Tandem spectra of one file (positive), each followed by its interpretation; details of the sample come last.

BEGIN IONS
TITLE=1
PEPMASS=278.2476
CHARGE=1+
81.0701 91 C6H9+
93.0699 28 C7H9+
95.0856 100 C7H11+
109.1013 51 C8H13+
121.1012 34 C9H13+
123.1169 31 C9H15+
135.1169 28 C10H15+
243.2110 46 C18H27+ loss of H2O + NH3
261.2211 77 C18H29O+ loss of NH3
278.2472 39 C18H32NO+ (precursor)
END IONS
Likely the lipid FA 18:3 amide (C18H31NO, [M+H]+). Retention time: 296 s.

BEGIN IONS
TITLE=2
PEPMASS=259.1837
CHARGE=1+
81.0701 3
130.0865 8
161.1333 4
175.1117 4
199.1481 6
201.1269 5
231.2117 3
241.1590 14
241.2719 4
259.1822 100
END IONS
Small ions: 81.0701 C6H9+. Retention time: 296 s.

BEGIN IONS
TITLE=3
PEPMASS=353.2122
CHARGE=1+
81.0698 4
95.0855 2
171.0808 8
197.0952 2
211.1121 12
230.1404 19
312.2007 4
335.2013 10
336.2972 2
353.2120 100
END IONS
Ion formula probably C18H34NaO3S+. This ion alone may not settle the call. Retention time: 298 s.

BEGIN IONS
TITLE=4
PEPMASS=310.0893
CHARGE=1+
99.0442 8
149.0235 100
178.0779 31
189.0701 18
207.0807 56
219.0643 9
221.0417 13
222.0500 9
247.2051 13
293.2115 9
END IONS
Probably not a sample metabolite as such: calcium adduct ion, CaC12H20N3O2S+. Retention time: 298 s.

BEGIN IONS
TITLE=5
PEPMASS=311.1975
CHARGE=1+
121.1014 10 C9H13+
139.1118 100 C9H15O+
149.0233 14
150.0267 16
153.1273 12 C10H17O+
171.0806 63 C12H11O+
211.1108 10 C13H16NaO+
226.2529 12
282.2785 18
311.2000 20 C19H28NaO2+ (precursor)
END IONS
Ion formula probably C19H28NaO2+. This ion alone may not settle the call. Retention time: 299 s.

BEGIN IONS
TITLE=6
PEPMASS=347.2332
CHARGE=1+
120.0445 16 C7H6NO+
146.0601 4 C9H8NO+
158.0602 25 C10H8NO+
164.0344 4 C8H6NO3+
228.1385 17 C15H18NO+
238.1228 11
256.1332 75
274.1435 6 C16H20NO3+ loss of C4H11N
330.2063 100 C20H28NO3+ loss of NH3
347.2330 54 C20H31N2O3+ (precursor)
END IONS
Ion formula probably C20H31N2O3+. Retention time: 303 s.

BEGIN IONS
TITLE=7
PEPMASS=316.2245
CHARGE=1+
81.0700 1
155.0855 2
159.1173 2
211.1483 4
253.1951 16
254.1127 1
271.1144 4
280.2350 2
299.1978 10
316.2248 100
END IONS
The ion is C18H31NNaO2+. This ion alone may not settle the call. Retention time: 304 s.

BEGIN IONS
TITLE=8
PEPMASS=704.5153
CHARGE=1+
83.0857 7 C6H11+
85.1013 39 C6H13+
87.0443 14 C4H7O2+
89.0598 100 C4H9O2+
117.0909 10 C6H13O2+
133.0860 70 C6H13O3+
141.1638 6 C10H21+
177.1125 19 C8H17O4+
273.2429 7 C16H33O3+
704.5184 8 C34H74NO13+ (precursor)
END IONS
Tentatively CCCCCCCCCCOCCOCCOCCOCCOCCOCCOCCOCCOCCOCCOCCOCCO or a related isomer (C34H70O13, [M+NH4]+). Likely class: Organooxygen compounds. Retention time: 306 s.
Chance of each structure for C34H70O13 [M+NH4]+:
  CCCCCCCCCCOCCOCCOCCOCCOCCOCCOCCOCCOCCOCCOCCOCCO, p=0.54
  not listed, p=0.46

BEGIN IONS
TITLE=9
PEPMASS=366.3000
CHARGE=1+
88.0758 46 C4H10NO+
89.0598 3
106.0863 100 C4H12NO2+
305.2466 4 C20H33O2+ loss of C2H7NO
348.2899 5 C22H38NO2+ loss of H2O
366.3010 14 C22H40NO3+ (precursor)
END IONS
A weak lead: FA 18:3 amide of diethanolamine, C22H39NO3, [M+H]+. Retention time: 314 s.

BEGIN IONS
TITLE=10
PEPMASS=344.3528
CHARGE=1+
88.0758 6 C4H10NO+
91.0544 3
102.0551 5
102.0914 8 C5H12NO+
109.1013 2 C8H13+
116.0707 13
120.1020 10 C5H14NO2+
283.2625 3
300.3258 2 C19H42NO+ loss of C2H4O
344.3528 100 C21H46NO2+ (precursor)
END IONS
The ion is C21H46NO2+. Likely class: Organonitrogen compounds. Retention time: 316 s.

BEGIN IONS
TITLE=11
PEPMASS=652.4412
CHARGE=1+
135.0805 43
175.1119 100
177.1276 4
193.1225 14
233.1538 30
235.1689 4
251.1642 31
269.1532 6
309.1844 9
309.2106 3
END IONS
Tentative formulas, best first: C36H62NO9+ 0.26. Retention time: 322 s.

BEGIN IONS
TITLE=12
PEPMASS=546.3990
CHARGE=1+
85.1014 21 C6H13+
89.0598 100
121.0648 38 C8H9O+
133.0860 72
165.0911 25 C10H13O2+
177.1124 23
247.2058 24 C17H27O+
291.2315 38 C19H31O2+
403.2327 23 C20H35O8+
529.3737 27 C29H53O8+ loss of NH3
END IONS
Tentatively CCCCCCCCCc1ccc(OCCOCCOCCOCCOCCOCCOCCO)cc1 or a related isomer (C29H52O8, [M+NH4]+). Likely class: Benzene and substituted derivatives. Retention time: 325 s.
Chance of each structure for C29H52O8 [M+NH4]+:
  CCCCCCCCCc1ccc(OCCOCCOCCOCCOCCOCCOCCO)cc1, p=0.22
  CCCCCCC(C)(C)c1ccc(OCCOCCOCCOCCOCCOCCOCCO)cc1, p=0.18
  not listed, p=0.60

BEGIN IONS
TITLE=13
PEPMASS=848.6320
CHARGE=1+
85.1014 28 C6H13+
87.0442 20 C4H7O2+
89.0599 100 C4H9O2+
117.0911 6 C6H13O2+
131.0706 5 C6H11O3+
133.0860 75 C6H13O3+
162.1281 18 C11H16N+
177.1124 21 C8H17O4+
257.2475 5 C16H33O2+
447.3441 6 C28H47O4+
END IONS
Likely formula C42H86O15 ([M+NH4]+, ion C42H90NO15+). Likely class: Organooxygen compounds. Retention time: 338 s.
Chance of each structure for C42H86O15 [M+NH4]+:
  CCCCCCCCCCCCCCOCCOCCOCCOCCOCCOCCOCCOCCOCCOCCOCCOCCOCCOCCO, p=0.47
  not listed, p=0.53

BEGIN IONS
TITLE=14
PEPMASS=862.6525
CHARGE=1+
85.1014 100 C6H13+
87.0442 12 C4H7O2+
89.0599 60 C4H9O2+
99.1169 10 C7H15+
117.0910 31 C6H13O2+
133.0860 46 C6H13O3+
177.1121 15 C8H17O4+
199.2058 17 C13H27O+
257.2473 34 C16H33O2+
862.6444 9 C43H92NO15+ (precursor)
END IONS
Likely formula C43H88O15 ([M+NH4]+, ion C43H92NO15+). Likely class: Organooxygen compounds. Retention time: 343 s.
Chance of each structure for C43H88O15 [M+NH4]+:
  CCCCCCCCCCOCC(C)OCC(C)OCC(C)OCC(C)OCC(C)OCCOCCOCCOCCOCCOCCOCCOCCOCCO (in silico), p=0.22
  not listed, p=0.78

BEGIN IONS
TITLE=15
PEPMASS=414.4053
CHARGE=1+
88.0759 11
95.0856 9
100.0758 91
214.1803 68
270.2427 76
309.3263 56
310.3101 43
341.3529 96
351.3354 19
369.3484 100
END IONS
Mass differences fit C2H7N to 369.3484. Small ions: 95.0856 C7H11+, 88.0759 C4H10NO+. Retention time: 346 s.

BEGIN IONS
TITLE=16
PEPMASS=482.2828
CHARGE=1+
85.1014 6 C6H13+
89.0599 7
105.0700 100 C8H9+
284.1433 6 C21H18N+
300.1743 4
362.1904 11 C27H24N+
377.2162 11 C28H27N+•
378.2224 19 C28H28N+
467.2570 23
482.2832 40 C36H36N+ (precursor)
END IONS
Tentatively N,4-bis(1-phenylethyl)-N-[4-(1-phenylethyl)phenyl]aniline, CC(c1ccccc1)c1ccc(N(c2ccc(C(C)c3ccccc3)cc2)C(C)c2ccccc2)cc1 or a related isomer (C36H35N, [M+H]+). Retention time: 352 s.
Chance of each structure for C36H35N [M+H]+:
  N,4-bis(1-phenylethyl)-N-[4-(1-phenylethyl)phenyl]aniline, CC(c1ccccc1)c1ccc(N(c2ccc(C(C)c3ccccc3)cc2)C(C)c2ccccc2)cc1, p=0.34
  not listed, p=0.66

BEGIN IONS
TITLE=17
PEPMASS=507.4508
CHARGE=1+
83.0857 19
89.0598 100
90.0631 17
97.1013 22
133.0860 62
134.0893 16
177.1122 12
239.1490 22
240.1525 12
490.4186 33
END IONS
Small ions: 97.1013 C7H13+, 89.0598 C4H9O2+, 83.0857 C6H11+. Possible markers: 89.0598 (polyethylene glycol unit). Retention time: 360 s.

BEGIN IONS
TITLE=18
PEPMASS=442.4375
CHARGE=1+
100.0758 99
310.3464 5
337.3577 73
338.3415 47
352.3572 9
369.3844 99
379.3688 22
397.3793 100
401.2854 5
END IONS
Mass differences fit C2H7N to 397.3793. Tentative formulas, best first: C26H56N3O2+ 0.48. Retention time: 362 s.

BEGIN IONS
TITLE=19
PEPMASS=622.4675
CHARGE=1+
85.1014 18 C6H13+
149.0235 100 C8H5O3+
167.0339 8 C8H7O4+
307.1899 9
587.4307 11
END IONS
Ion formula probably C34H65NNaO7+. This ion alone may not settle the call. Retention time: 364 s.

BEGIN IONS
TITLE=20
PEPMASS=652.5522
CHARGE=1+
83.0857 4
89.0598 3
97.1012 4
189.0910 6 C12H13O2+
207.1018 5 C12H15O3+
235.0966 5 C13H15O4+
245.1536 16 C16H21O2+
263.1641 100 C16H23O3+
273.1484 6 C17H21O3+
291.1587 35 C17H23O4+
END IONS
Likely formula C39H70O6 ([M+NH4]+, ion C39H74NO6+). Retention time: 366 s.

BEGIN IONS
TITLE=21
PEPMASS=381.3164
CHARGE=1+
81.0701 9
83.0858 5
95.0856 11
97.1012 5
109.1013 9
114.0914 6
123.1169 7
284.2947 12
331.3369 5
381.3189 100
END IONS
Small ions: 123.1169 C9H15+, 109.1013 C8H13+, 97.1012 C7H13+, 95.0856 C7H11+, 83.0858 C6H11+, 81.0701 C6H9+. Retention time: 376 s.

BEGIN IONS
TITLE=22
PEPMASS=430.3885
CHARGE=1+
83.0857 5 C6H11+
97.1013 12 C7H13+
118.0864 18
125.0962 25 C8H13O+
171.1016 17 C9H15O3+
189.1123 100 C9H17O4+
301.2371 6 C17H33O4+
359.2218 5
385.3509 9
430.3824 17
END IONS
Tentatively Bis(2-ethylhexyl) nonanedioate, CCCCC(CC)COC(=O)CCCCCCCC(=O)OCC(CC)CCCC or a related isomer (C25H48O4, [M+NH4]+). Likely class: Fatty Acyls. Retention time: 381 s.
Chance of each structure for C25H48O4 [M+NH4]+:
  Bis(2-ethylhexyl) nonanedioate, CCCCC(CC)COC(=O)CCCCCCCC(=O)OCC(CC)CCCC, p=0.19
  not listed, p=0.81

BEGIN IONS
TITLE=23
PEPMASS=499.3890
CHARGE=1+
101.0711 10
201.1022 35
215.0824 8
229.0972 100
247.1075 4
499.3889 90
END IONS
Tentative formulas, best first: C31H51N2O3+ 0.53. Top candidate: [M+H]+ of C31H50N2O3. If C31H51N2O3+: fragments: 247.1075 C13H15N2O3+, 229.0972 C13H13N2O2+, 215.0824 C12H11N2O2+, 201.1022 C12H13N2O+, 101.0711 C4H9N2O+. Retention time: 399 s.

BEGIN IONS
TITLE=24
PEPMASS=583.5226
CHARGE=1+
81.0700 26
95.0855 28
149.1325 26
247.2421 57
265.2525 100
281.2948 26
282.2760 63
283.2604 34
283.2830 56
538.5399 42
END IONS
Small ions: 149.1325 C11H17+, 95.0855 C7H11+, 81.0700 C6H9+. Retention time: 424 s.

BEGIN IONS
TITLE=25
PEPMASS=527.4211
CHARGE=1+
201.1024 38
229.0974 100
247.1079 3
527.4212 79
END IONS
Tentative formulas, best first: C33H55N2O3+ 0.55. Top candidate: [M+H]+ of C33H54N2O3. If C33H55N2O3+: fragments: 229.0974 C13H13N2O2+, 201.1024 C12H13N2O+. Retention time: 432 s.

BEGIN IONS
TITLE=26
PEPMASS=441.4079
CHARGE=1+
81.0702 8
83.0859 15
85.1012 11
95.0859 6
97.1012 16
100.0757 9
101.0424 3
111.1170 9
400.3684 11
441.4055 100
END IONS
Small ions: 111.1170 C8H15+, 97.1012 C7H13+, 95.0859 C7H11+, 85.1012 C6H13+, 83.0859 C6H11+, 81.0702 C6H9+. Tentative formulas, best first: C26H53N2O3+ 0.12. Retention time: 434 s.

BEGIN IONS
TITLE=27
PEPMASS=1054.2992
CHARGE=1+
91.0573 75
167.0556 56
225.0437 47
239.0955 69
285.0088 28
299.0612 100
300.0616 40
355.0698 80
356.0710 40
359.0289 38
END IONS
Reads as siloxane background ion. Retention time: 435 s.

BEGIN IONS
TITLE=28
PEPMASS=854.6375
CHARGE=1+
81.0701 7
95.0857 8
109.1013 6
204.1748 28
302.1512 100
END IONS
Small ions: 109.1013 C8H13+, 95.0857 C7H11+, 81.0701 C6H9+. Retention time: 440 s.

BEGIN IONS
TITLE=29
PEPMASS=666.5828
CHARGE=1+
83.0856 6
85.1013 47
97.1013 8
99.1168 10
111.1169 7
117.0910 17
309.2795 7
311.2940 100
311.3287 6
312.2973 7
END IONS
Tentative formulas, best first: C44H76NO3+ 0.54. If C44H76NO3+: assigned ions: 311.2940 C20H39O2+, 309.2795 C20H37O2+, 117.0910 C6H13O2+, 111.1169 C8H15+, 99.1168 C7H15+, 97.1013 C7H13+, 85.1013 C6H13+, 83.0856 C6H11+. Retention time: 449 s.

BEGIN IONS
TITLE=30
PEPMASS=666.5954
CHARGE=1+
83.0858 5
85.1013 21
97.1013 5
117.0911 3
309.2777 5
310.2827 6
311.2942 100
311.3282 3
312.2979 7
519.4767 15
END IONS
Small ions: 97.1013 C7H13+, 85.1013 C6H13+, 83.0858 C6H11+. Retention time: 452 s.

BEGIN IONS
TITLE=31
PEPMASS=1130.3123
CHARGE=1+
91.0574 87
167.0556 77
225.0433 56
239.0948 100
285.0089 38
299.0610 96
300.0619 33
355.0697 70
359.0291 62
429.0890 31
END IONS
Reads as siloxane background ion. Retention time: 454 s.

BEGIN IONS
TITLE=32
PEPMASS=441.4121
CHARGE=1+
81.0703 4 C6H9+
83.0857 12 C6H11+
85.1013 8 C6H13+
87.0264 2 C4H7S+
95.0859 2 C7H11+
97.1013 13 C7H13+
100.0758 2
109.1014 3 C8H13+
111.1173 5 C8H15+
441.4136 100 C28H57OS+ (precursor)
END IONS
Ion formula probably C28H57OS+. Retention time: 458 s.

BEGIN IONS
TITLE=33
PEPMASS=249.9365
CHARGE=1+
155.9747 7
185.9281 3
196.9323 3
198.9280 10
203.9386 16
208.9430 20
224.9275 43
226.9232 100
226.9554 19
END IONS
Reads as inorganic or metal-containing ion. Retention time: 477 s.

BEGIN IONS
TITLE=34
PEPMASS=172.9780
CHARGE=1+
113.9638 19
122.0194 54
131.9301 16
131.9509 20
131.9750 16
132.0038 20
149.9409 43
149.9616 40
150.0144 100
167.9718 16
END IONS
Reads as inorganic or metal-containing ion. Retention time: 486 s.

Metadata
Species: Amycolatopsis
Acquired on: Q-Exactive
Preparation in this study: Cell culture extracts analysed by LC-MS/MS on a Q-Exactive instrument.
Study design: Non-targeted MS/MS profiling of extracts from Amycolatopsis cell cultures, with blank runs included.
Method: Q-Exactive LC-MS/MS
Material: cell culture extract
Title: Amycolatopsis Extracts
Tags: Amycolatopsis, LC-MS/MS, extracts
MassIVE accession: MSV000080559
